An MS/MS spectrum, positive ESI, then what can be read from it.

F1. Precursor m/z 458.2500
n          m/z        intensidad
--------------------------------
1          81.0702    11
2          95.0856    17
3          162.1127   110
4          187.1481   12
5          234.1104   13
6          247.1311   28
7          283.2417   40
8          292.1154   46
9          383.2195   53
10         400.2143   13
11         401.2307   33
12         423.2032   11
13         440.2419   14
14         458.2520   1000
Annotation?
Losses from the precursor: C2H5NO2 to 383.2195. Fragments with one fitting formula: 162.1127 C7H16NO3+, 95.0856 C7H11+, 81.0702 C6H9+. Tentative formulas, best first: C24H37NNaO6+ (100% of fragment height). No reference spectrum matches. RT 3.8 min.

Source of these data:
Organism: Homo sapiens
Instrument: Q Exactive
Preparation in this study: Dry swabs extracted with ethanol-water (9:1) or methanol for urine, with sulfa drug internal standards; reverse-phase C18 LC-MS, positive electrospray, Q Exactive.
Extract: methanol
Clinical group: healthy
Material: urine
Method: C18 positive ESI, Q Exactive
Data set: Amerindians UrbanizationGradient
MassIVE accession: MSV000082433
